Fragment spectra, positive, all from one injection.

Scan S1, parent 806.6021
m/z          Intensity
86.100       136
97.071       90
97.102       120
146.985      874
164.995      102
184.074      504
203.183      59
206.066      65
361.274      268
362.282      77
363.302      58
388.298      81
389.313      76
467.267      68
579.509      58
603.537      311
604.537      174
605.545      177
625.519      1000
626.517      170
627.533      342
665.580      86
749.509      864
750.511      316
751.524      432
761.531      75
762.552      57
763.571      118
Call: Ion formula probably C47H85NO7P+. This scan alone may not settle the call. Retention time: 732 s.
Peaks: 97.102: C7H13+; 146.985: C4H4O4P+; 164.995: C4H6O5P+; 361.274: C23H37O3+; 603.537: C39H71O4+; 627.533: C41H71O4+

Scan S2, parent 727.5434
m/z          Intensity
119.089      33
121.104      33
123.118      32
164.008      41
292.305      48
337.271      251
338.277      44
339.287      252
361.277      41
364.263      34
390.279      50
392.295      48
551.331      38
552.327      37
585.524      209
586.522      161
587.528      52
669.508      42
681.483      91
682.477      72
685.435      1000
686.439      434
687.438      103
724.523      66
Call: Ion formula probably C41H77NO7P+. What was isolated is the M+1 isotope of that ion. Retention time: 784 s.

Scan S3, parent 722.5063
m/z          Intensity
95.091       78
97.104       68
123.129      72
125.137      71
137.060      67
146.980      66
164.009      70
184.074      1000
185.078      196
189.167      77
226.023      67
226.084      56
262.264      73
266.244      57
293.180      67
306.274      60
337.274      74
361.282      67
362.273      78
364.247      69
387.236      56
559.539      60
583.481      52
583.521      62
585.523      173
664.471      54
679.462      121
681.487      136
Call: Ion formula probably C41H73NO7P+. Class: Glycerophospholipids. This scan alone may not settle the call. Retention time: 748 s.
Peaks: 137.060: C8H9O2+; 164.009: C4H7NO4P+; 337.274: C21H37O3+; 364.247: C21H34NO4+; 583.481: C35H68O4P+; 585.523: C39H69O3+; 664.471: C38H67NO6P+ (loss of C3H6O); 679.462: C39H68O7P+ (loss of C2H5N); 681.487: C39H70O7P+ (loss of C2H3N)

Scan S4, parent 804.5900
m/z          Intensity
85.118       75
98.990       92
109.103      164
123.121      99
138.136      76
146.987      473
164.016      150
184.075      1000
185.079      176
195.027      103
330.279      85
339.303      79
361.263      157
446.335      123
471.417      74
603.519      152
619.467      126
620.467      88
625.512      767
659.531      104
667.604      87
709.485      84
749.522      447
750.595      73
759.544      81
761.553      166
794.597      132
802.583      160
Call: Ion formula probably C47H83NO7P+. This scan alone may not settle the call. Retention time: 741 s.
Peaks: 109.103: C8H13+; 330.279: C22H36NO+; 339.303: C25H39+; 446.335: C24H49NO4P+; 471.417: C32H55O2+; 619.467: C34H68O7P+; 620.467: C33H67NO7P+; 667.604: C45H79O3+; 761.553: C45H78O7P+ (loss of C2H5N)

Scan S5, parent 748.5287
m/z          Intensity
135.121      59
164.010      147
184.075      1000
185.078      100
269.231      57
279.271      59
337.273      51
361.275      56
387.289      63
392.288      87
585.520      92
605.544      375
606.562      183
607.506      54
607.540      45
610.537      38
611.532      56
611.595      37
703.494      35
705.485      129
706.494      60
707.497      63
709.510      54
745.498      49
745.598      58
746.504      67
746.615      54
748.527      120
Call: Ion formula probably C43H75NO7P+. Class: Glycerophospholipids. Retention time: 763 s.
Peaks: 164.010: C4H7NO4P+; 279.271: C19H35O+; 337.273: C21H37O3+; 361.275: C23H37O3+; 387.289: C25H39O3+; 392.288: C20H43NO4P+; 606.562: C42H72NO+; 607.506: C41H67O3+; 705.485: C41H70O7P+ (loss of C2H5N); 707.497: C41H72O7P+ (loss of C2H3N); 709.510: C41H74O7P+ (loss of C2HN); 748.527: C43H75NO7P+ precursor

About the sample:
Source: Homo sapiens
Mass spectrometer: maXis
Preparation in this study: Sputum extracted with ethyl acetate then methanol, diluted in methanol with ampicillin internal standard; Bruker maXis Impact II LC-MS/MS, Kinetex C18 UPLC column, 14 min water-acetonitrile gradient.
Sample metadata: material: sputum; method: Bruker maXis Impact II, C18 reversed-phase LC-MS/MS; extract: ethyl acetate and methanol; clinical group: cystic fibrosis
Study: Longitudinal CF Sputum Samples
Keywords: Cystic Fibrosis
MassIVE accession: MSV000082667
